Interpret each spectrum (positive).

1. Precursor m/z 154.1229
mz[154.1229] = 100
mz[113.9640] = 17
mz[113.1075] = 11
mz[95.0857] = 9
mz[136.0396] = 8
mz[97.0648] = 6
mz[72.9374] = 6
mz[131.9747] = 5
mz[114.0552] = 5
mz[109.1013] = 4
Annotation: Best ion formula, uncertain: C9H16NO+. Observed at 335 s.

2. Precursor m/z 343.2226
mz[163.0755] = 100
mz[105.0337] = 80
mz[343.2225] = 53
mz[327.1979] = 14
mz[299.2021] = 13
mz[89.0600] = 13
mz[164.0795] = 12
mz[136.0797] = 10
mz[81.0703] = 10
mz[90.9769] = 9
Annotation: Small ions: 89.0600 C4H9O2+, 81.0703 C6H9+. Candidate ion formulas, none certain: C17H31N2O5+ 0.23. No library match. Observed at 335 s.

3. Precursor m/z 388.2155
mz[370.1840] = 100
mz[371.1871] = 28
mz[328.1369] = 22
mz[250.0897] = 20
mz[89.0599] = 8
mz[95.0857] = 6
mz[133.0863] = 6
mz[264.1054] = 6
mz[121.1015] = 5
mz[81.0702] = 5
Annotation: Small ions: 133.0863 C6H13O3+, 95.0857 C7H11+, 89.0599 C4H9O2+. Formula: undetermined. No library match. Observed at 336 s.

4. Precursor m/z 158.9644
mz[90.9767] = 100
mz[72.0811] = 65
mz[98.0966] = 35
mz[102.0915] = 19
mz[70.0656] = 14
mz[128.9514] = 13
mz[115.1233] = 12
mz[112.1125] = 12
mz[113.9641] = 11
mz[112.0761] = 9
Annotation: Formula: undetermined. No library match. Observed at 337 s.

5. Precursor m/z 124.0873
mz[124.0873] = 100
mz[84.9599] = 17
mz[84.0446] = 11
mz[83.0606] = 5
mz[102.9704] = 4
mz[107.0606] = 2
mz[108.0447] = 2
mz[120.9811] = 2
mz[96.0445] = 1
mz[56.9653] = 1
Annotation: Best ion formula, uncertain: C6H10N3+. This spectrum alone may not be enough to confirm it. Observed at 338 s.

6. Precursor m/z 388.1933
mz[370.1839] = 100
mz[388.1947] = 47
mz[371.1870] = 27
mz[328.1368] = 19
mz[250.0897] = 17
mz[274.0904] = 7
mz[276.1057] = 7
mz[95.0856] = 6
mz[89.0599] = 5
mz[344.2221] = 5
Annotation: Neutral losses: H2O to 370.1839. Small ions: 95.0856 C7H11+, 89.0599 C4H9O2+. Candidate ion formulas, none certain: C22H30NO3S+ 0.42. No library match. Observed at 338 s.

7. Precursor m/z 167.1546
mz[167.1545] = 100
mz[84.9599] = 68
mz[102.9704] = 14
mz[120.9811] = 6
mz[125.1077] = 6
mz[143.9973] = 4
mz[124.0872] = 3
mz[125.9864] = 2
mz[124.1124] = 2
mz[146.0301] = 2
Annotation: Best ion formula, uncertain: C10H19N2+. This spectrum alone may not be enough to confirm it. Observed at 338 s.

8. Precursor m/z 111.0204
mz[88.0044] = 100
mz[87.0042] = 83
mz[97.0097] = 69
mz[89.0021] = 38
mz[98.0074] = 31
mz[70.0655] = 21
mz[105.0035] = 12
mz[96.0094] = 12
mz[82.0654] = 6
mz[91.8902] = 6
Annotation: Formula: undetermined. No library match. Observed at 339 s.

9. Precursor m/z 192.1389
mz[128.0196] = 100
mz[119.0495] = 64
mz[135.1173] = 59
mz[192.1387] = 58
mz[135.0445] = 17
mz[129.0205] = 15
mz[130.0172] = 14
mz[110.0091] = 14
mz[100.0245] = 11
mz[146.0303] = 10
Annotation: Best ion formula, uncertain: C12H18NO+. Observed at 342 s.

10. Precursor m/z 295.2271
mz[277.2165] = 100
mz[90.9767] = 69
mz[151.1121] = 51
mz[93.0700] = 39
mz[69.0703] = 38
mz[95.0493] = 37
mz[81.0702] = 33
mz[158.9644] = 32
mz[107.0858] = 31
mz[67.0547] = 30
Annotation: Ion C18H31O3+, likely [M+H]+ of C18H30O3; structure open. Observed at 342 s.
Peak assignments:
67.0547: C5H7+
69.0703: C5H9+
81.0702: C6H9+
93.0700: C7H9+
95.0493: C6H7O+
107.0858: C8H11+ (loss of C10H20O3)
151.1121: C10H15O+ (loss of C8H16O2)
277.2165: C18H29O2+ (loss of H2O)

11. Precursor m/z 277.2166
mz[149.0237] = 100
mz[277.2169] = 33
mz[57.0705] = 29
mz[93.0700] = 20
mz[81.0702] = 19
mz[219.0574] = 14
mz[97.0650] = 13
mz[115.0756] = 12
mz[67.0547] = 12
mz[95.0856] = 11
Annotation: Composition C18H29O2+; not identified further. Observed at 342 s.
Peak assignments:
57.0705: C4H9+
67.0547: C5H7+
81.0702: C6H9+ (loss of C12H20O2)
93.0700: C7H9+ (loss of C11H20O2)
95.0856: C7H11+ (loss of C11H18O2)
97.0650: C6H9O+ (loss of C12H20O)
115.0756: C6H11O2+ (loss of C12H18)
277.2169: C18H29O2+ precursor

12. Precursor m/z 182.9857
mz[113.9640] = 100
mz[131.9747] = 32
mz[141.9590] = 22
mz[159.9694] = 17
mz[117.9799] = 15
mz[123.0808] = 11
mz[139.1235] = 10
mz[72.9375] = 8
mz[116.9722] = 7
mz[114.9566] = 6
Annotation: Likely inorganic or metal-containing ion. Observed at 343 s.

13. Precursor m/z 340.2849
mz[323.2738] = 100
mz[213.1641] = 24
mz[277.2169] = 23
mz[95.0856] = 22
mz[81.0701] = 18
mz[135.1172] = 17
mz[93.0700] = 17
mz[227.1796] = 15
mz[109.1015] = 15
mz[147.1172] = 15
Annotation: Composition C20H38NO3+; not identified further. Observed at 343 s.
Peak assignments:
81.0701: C6H9+
93.0700: C7H9+
95.0856: C7H11+
109.1015: C8H13+
135.1172: C10H15+
147.1172: C11H15+ (loss of C9H23NO3)
227.1796: C17H23+ (loss of C3H15NO3)
277.2169: C18H29O2+ (loss of C2H9NO)

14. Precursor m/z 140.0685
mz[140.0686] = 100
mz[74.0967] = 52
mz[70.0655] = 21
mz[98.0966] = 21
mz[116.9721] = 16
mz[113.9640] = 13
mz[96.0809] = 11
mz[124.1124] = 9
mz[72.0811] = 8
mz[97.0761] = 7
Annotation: Small ions: 72.0811 C4H10N+, 70.0655 C4H8N+. Often a marker: 70.0655 (proline immonium); isomers are possible. Formula: undetermined. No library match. Observed at 344 s.

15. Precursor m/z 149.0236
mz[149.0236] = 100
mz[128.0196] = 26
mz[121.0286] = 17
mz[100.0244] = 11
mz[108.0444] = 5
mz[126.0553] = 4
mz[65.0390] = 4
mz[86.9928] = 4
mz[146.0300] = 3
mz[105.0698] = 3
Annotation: Composition C8H5O3+; not identified further. This scan alone may not settle the call. Observed at 344 s.

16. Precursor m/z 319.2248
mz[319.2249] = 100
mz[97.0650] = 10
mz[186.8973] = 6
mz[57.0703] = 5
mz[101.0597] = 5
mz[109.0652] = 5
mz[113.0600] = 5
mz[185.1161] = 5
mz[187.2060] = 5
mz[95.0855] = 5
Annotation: Likely the lipid FA 18:2;O (C18H32O3, [M+Na]+). Another ion of the same compound would help confirm this. Observed at 345 s.
Peak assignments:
57.0703: C4H9+
95.0855: C7H11+
97.0650: C6H9O+
101.0597: C5H9O2+
109.0652: C7H9O+
113.0600: C6H9O2+
185.1161: C8H18NaO3+ (loss of C10H14)
187.2060: C12H27O+ (loss of C6H5NaO2)
319.2249: C18H32NaO3+ precursor

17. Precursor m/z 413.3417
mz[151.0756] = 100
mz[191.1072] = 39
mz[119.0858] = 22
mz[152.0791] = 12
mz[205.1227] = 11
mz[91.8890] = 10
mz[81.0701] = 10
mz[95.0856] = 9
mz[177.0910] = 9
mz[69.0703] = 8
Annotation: Tentatively CC(C)=CCCC(C)CCCC(C)=CCCC1(C)CCc2cc(O)c(C)c(C)c2O1 or a related isomer (C28H44O2, [M+H]+). Observed at 346 s.
Chance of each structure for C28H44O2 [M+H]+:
CC(C)=CCCC(C)CCCC(C)=CCCC1(C)CCc2cc(O)c(C)c(C)c2O1 (31%)
CC(=CCCC1(C)CCc2c(C)c(O)cc(C)c2O1)CCC=C(C)CCCC(C)C (18%)
C=CC(C(C)CCC=C(C)CCCC(C)C)C1(C)CCc2c(C)c(O)cc(C)c2O1 (4%)
not listed (47%)
Peak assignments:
69.0703: C5H9+
81.0701: C6H9+
95.0856: C7H11+
119.0858: C9H11+
151.0756: C9H11O2+
177.0910: C11H13O2+
191.1072: C12H15O2+
205.1227: C13H17O2+

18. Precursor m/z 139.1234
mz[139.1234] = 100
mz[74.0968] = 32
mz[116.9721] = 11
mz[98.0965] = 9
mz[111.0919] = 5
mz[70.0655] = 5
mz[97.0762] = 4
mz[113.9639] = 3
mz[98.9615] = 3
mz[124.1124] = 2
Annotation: Best ion formula, uncertain: C8H15N2+. This scan alone may not settle the call. Observed at 347 s.
Peak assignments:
70.0655: C4H8N+ (loss of C4H7N)
74.0968: C4H12N+ (loss of C4H3N)
97.0762: C5H9N2+ (loss of C3H6)
98.0965: C6H12N+ (loss of C2H3N)
111.0919: C6H11N2+ (loss of C2H4)
139.1234: C8H15N2+ precursor

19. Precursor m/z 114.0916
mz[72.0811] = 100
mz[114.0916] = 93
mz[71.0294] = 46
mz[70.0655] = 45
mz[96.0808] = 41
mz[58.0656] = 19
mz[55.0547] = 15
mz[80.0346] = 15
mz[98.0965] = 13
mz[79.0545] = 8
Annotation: Ion C6H12NO+, likely [M+H]+ of C6H11NO; structure open. Observed at 348 s.
Chance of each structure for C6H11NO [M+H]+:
3-iminohexan-2-one, CCCC(=N)C(C)=O (4%)
2-Acetylpyrrolidine, CC(=O)C1CCCN1 (4%)
5-iminohexan-2-one, CC(=N)CCC(C)=O (3%)
not listed (89%)
Peak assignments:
55.0547: C4H7+ (loss of C2H5NO)
58.0656: C3H8N+ (loss of C3H4O)
70.0655: C4H8N+ (loss of C2H4O)
72.0811: C4H10N+ (loss of C2H2O)
79.0545: C6H7+ (loss of H2O + NH3)
96.0808: C6H10N+ (loss of H2O)
114.0916: C6H12NO+ precursor

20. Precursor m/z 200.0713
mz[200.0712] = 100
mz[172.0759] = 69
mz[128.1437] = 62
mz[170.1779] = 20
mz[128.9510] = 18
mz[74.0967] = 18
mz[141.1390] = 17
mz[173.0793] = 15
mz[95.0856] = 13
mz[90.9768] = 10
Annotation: Best ion formula, uncertain: C12H10NO2+. This spectrum alone may not be enough to confirm it. Some main peaks are unassigned, so the spectrum may be mixed. Observed at 349 s.

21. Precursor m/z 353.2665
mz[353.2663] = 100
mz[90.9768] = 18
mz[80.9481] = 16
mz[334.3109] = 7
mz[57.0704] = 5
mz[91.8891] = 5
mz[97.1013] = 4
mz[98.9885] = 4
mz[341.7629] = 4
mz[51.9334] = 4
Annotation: Composition C19H38NaO4+; not identified further. Another ion of the same compound would help confirm this. Observed at 352 s.

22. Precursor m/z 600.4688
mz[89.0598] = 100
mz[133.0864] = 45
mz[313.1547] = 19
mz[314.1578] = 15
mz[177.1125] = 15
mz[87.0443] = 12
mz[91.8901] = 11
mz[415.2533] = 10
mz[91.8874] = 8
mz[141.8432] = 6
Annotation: Likely Polidocanol, CCCCCCCCCCCCOCCOCCOCCOCCOCCOCCOCCOCCOCCO or a close isomer (C30H62O10, [M+NH4]+). Likely class: Organooxygen compounds. Observed at 353 s.
Chance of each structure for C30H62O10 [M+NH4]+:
Polidocanol, CCCCCCCCCCCCOCCOCCOCCOCCOCCOCCOCCOCCOCCO (83%)
not listed (17%)
Peak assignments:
87.0443: C4H7O2+
89.0598: C4H9O2+
133.0864: C6H13O3+
177.1125: C8H17O4+
415.2533: C18H39O10+ (loss of C12H27N)

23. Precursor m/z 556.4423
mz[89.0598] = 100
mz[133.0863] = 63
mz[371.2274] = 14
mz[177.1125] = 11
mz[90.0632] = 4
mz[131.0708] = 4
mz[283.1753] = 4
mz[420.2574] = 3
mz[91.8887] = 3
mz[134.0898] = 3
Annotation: Likely Octaethylene glycol monododecyl ether, CCCCCCCCCCCCOCCOCCOCCOCCOCCOCCOCCOCCO or a close isomer (C28H58O9, [M+NH4]+). Likely class: Organooxygen compounds. Observed at 353 s.
Chance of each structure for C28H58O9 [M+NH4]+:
Octaethylene glycol monododecyl ether, CCCCCCCCCCCCOCCOCCOCCOCCOCCOCCOCCOCCO (73%)
not listed (27%)
Peak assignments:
89.0598: C4H9O2+
133.0863: C6H13O3+
177.1125: C8H17O4+
371.2274: C16H35O9+ (loss of C12H27N)

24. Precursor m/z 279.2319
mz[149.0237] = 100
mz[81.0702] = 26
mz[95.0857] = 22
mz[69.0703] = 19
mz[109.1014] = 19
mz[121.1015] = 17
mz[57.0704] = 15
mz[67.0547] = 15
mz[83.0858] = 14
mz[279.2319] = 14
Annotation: Composition C18H31O2+; not identified further. This scan alone may not settle the call. Observed at 354 s.
Peak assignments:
57.0704: C4H9+
67.0547: C5H7+
69.0703: C5H9+
81.0702: C6H9+ (loss of C12H22O2)
83.0858: C6H11+ (loss of C12H20O2)
95.0857: C7H11+ (loss of C11H20O2)
109.1014: C8H13+ (loss of C10H18O2)
121.1015: C9H13+ (loss of C9H18O2)
279.2319: C18H31O2+ precursor

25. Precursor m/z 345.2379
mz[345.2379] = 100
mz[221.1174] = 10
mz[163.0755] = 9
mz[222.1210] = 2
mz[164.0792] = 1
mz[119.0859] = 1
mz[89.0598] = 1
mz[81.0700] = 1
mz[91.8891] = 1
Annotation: Small ions: 119.0859 C9H11+, 89.0598 C4H9O2+, 81.0700 C6H9+. Formula: undetermined. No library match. Observed at 355 s.

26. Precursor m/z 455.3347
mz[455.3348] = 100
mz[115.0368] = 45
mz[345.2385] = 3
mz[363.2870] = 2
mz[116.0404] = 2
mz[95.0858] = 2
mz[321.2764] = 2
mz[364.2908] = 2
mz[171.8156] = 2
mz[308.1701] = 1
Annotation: Ion C24H48NaO6+, likely [M+Na]+ of C24H48O6; structure open. This scan alone may not settle the call. Observed at 355 s.
Peak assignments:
115.0368: C3H8NaO3+
363.2870: C21H40NaO3+ (loss of C3H8O3)
455.3348: C24H48NaO6+ precursor

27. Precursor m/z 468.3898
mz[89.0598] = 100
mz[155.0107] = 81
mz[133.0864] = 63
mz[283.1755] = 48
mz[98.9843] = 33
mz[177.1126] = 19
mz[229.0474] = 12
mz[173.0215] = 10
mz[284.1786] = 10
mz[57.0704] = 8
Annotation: Ion C24H54NO7+, likely [M+NH4]+ of C24H50O7; structure open. Likely class: Organooxygen compounds. Observed at 356 s.
Chance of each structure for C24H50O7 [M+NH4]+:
Hexaethylene glycol monododecyl ether, CCCCCCCCCCCCOCCOCCOCCOCCOCCOCCO (16%)
CCCCCCCC(CCCC)OCCOCCOCCOCCOCCOCCO (6%)
CCCCCCCCCCC(C)OCCOCCOCCOCCOCCOCCO (in silico) (5%)
not listed (73%)
Peak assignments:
57.0704: C4H9+
283.1755: C12H27O7+ (loss of C12H27N)

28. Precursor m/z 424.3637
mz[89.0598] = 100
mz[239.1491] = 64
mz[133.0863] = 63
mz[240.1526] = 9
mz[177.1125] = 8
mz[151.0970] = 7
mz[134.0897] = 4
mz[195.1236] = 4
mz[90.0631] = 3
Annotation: Likely Laureth-5, CCCCCCCCCCCCOCCOCCOCCOCCOCCO or a close isomer (C22H46O6, [M+NH4]+). Observed at 357 s.
Chance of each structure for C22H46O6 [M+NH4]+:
Laureth-5, CCCCCCCCCCCCOCCOCCOCCOCCOCCO (49%)
CCCCCCCCCCC(C)OCCOCCOCCOCCOCCO (17%)
CCCCCCCCCC(CC)OCCOCCOCCOCCOCCO (9%)
CCCCCCCC(CCCC)OCCOCCOCCOCCOCCO (4%)
not listed (21%)
Peak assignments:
151.0970: C6H15O4+
239.1491: C10H23O6+ (loss of C12H27N)

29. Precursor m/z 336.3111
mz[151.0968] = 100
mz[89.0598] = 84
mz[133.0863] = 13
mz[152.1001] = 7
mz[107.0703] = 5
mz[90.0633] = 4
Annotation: Likely Triethylene Glycol Monododecyl Ether, CCCCCCCCCCCCOCCOCCOCCO or a close isomer (C18H38O4, [M+NH4]+). Observed at 358 s.
Chance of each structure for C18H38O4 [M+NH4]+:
Triethylene Glycol Monododecyl Ether, CCCCCCCCCCCCOCCOCCOCCO (77%)
2-[2-(2-dodecan-2-yloxyethoxy)ethoxy]ethanol, CCCCCCCCCCC(C)OCCOCCOCCO (5%)
2-[2-(2-dodecan-3-yloxyethoxy)ethoxy]ethanol, CCCCCCCCCC(CC)OCCOCCOCCO (4%)
not listed (14%)
Peak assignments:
107.0703: C4H11O3+
151.0968: C6H15O4+ (loss of C12H27N)

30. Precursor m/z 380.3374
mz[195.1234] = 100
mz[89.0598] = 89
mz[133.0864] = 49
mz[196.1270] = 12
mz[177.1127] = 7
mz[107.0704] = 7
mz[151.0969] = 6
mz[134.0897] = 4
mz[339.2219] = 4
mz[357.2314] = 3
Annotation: Tentatively 3,6,9,12-Tetraoxatetracosan-1-ol, CCCCCCCCCCCCOCCOCCOCCOCCO or a related isomer (C20H42O5, [M+NH4]+). Observed at 359 s.
Chance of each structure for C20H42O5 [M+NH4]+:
3,6,9,12-Tetraoxatetracosan-1-ol, CCCCCCCCCCCCOCCOCCOCCOCCO (69%)
2-[2-[2-(2-dodecan-2-yloxyethoxy)ethoxy]ethoxy]ethanol, CCCCCCCCCCC(C)OCCOCCOCCOCCO (9%)
2-[2-[2-(2-dodecan-3-yloxyethoxy)ethoxy]ethoxy]ethanol, CCCCCCCCCC(CC)OCCOCCOCCOCCO (6%)
not listed (16%)
Peak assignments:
107.0704: C4H11O3+
151.0969: C6H15O4+
195.1234: C8H19O5+ (loss of C12H27N)

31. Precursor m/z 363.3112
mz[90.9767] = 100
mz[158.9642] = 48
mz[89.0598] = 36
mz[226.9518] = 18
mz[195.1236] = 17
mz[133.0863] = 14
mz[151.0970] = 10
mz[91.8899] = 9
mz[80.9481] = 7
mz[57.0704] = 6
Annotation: Best ion formula, uncertain: C20H43O5+. Some main peaks are unassigned, so the spectrum may be mixed. Observed at 359 s.

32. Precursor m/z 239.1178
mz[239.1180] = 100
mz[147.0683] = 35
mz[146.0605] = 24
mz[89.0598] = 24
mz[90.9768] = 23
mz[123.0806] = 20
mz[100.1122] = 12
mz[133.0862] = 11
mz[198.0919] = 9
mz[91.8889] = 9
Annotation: Best ion formula, uncertain: C15H15N2O+. This spectrum alone may not be enough to confirm it. Observed at 360 s.
Peak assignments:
123.0806: C8H11O+ (loss of C7H4N2)
146.0605: C9H8NO+ (loss of C6H7N)
147.0683: C9H9NO+•
198.0919: C13H12NO+ (loss of C2H3N)
239.1180: C15H15N2O+ precursor

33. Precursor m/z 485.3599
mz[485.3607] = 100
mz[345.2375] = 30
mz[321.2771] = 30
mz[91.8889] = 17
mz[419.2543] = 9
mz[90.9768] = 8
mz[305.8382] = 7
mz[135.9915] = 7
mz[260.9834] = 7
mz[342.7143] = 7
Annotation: Best ion formula, uncertain: C29H50NaO4+. Another ion of the same compound would help confirm this. Observed at 360 s.

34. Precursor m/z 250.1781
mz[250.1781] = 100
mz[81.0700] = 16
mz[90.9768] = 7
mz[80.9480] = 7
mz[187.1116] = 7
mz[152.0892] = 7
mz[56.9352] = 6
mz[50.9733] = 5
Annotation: Composition C13H25NNaO2+; not identified further. Another ion of the same compound would help confirm this. Observed at 361 s.

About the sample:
Organism or sample type: Homo sapiens
Acquired on: Q Exactive
Study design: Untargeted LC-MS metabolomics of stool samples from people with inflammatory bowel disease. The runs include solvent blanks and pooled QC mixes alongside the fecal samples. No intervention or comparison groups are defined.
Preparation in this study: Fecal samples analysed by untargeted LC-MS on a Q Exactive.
Material: feces
Clinical group: inflammatory bowel disease
Dataset: IBD Stool Samples Metabolomics
